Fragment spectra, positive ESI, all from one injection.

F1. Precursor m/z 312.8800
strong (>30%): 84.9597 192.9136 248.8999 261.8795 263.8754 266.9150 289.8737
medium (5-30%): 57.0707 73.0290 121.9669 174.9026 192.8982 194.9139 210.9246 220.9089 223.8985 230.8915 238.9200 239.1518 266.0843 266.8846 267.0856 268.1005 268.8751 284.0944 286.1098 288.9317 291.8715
Reads as inorganic or metal-containing ion. Confidence 0.80. Retention 4.5 min.

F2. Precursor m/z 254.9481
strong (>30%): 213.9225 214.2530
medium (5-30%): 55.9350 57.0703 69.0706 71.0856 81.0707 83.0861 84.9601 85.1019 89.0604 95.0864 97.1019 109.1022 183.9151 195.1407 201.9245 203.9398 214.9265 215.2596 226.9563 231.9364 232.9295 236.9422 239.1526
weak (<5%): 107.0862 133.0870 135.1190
Reads as inorganic or metal-containing ion. A better scan would help confirm this. Confidence 0.78. Retention 4.7 min.

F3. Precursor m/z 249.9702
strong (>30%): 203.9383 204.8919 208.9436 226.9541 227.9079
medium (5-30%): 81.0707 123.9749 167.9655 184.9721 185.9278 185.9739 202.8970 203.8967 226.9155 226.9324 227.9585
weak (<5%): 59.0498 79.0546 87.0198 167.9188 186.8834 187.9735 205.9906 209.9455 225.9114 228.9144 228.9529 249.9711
Reads as inorganic or metal-containing ion. Confidence 0.80. Retention 4.7 min.

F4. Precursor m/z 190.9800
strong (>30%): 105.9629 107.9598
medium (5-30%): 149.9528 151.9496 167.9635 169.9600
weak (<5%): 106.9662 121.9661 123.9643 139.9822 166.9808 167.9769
Reads as inorganic or metal-containing ion. Confidence 0.80. Retention 4.5 min.

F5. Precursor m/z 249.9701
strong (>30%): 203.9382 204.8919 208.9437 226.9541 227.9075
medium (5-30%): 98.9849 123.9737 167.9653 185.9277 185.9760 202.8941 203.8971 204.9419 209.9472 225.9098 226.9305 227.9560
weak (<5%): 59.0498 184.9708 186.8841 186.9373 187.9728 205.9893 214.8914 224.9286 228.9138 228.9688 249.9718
Reads as inorganic or metal-containing ion. Confidence 0.80. Retention 4.5 min.

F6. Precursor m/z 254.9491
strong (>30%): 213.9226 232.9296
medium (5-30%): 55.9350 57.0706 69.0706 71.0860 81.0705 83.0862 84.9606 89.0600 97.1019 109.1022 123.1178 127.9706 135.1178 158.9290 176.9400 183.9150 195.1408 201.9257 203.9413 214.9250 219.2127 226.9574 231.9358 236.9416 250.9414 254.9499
Reads as inorganic or metal-containing ion. Confidence 0.80. Retention 4.5 min.

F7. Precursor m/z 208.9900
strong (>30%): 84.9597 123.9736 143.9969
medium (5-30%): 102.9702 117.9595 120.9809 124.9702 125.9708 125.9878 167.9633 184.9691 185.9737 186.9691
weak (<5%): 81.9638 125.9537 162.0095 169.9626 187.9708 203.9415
Reads as inorganic or metal-containing ion. Confidence 0.80. Retention 4.7 min.

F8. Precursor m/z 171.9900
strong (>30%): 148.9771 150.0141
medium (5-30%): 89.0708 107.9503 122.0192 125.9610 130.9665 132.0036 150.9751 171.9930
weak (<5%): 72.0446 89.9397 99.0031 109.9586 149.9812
Reads as iron adduct ion (FeC2H9N2O2Na+). Confidence 0.91. Retention 4.7 min.

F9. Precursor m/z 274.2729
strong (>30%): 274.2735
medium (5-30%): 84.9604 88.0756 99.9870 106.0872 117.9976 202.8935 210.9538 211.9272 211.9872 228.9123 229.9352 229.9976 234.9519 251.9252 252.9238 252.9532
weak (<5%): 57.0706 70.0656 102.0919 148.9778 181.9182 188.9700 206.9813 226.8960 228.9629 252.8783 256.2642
Composition C16H36NO2+; not identified further. Retention 4.7 min.

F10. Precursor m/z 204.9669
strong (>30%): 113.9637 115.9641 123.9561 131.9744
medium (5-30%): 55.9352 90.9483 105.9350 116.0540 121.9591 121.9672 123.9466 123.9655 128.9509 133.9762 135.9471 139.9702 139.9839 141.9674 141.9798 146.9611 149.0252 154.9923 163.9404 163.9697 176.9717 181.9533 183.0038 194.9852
Reads as iron adduct ion (FeC5H6N2O2Na+). Confidence 0.95. Retention 4.6 min.

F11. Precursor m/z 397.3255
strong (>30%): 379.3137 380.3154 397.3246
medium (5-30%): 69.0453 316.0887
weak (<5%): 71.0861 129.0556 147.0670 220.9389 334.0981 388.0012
Neutral losses: H2O to 379.3137. Retention 4.7 min.

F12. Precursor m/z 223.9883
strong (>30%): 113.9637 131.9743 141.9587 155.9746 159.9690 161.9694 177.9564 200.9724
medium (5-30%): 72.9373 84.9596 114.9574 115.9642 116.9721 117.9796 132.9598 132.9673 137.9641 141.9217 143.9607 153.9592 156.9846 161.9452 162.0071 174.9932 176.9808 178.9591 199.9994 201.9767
Reads as inorganic or metal-containing ion. Confidence 0.80. Retention 4.8 min.

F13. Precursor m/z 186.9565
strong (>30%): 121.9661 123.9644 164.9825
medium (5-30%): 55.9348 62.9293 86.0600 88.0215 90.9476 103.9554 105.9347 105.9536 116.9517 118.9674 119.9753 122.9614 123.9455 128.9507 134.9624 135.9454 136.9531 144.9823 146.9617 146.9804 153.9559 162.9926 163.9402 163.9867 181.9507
Reads as inorganic or metal-containing ion. Confidence 0.80. Retention 4.5 min.

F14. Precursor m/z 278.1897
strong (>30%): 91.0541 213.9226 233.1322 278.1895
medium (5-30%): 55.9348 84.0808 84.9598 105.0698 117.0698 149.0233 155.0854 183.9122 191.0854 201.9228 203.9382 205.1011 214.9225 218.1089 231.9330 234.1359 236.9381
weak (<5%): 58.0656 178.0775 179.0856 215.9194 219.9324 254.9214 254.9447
Composition C20H24N+; not identified further. Retention 4.5 min.

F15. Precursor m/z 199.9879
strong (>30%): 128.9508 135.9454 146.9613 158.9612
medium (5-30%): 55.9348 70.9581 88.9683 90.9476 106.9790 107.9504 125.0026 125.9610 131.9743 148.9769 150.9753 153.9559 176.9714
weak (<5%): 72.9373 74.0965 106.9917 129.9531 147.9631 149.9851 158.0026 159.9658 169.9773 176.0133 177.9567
Reads as inorganic or metal-containing ion. Confidence 0.80. Retention 4.5 min.

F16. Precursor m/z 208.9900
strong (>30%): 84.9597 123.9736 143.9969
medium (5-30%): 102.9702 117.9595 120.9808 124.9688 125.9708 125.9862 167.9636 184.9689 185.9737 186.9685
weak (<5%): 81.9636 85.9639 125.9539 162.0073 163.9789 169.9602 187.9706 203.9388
Reads as inorganic or metal-containing ion. Confidence 0.80. Retention 4.5 min.

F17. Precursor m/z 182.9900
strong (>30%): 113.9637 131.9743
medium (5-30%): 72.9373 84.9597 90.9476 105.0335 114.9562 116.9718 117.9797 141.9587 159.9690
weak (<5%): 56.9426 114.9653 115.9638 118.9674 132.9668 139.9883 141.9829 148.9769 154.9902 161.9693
Reads as inorganic or metal-containing ion. Confidence 0.80. Retention 4.7 min.

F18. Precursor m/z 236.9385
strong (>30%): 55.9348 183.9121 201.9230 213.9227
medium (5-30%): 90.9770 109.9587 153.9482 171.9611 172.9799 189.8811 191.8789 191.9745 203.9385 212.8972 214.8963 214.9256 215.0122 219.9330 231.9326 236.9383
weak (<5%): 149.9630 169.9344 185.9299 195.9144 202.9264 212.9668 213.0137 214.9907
Reads as inorganic or metal-containing ion. Confidence 0.80. Retention 4.5 min.

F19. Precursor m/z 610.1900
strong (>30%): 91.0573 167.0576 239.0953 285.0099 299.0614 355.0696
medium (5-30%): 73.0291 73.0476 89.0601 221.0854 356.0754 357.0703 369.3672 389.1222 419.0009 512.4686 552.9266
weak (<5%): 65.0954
Reads as siloxane background ion. Confidence 0.95. Retention 4.7 min.

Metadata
MS platform: Q Exactive
Preparation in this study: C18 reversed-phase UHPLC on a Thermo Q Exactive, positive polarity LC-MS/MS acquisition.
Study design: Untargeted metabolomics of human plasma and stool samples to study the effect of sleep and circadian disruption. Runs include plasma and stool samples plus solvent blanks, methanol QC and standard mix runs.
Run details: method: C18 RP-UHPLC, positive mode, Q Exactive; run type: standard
Title: ONR HumanStudy
Keywords: Sleep
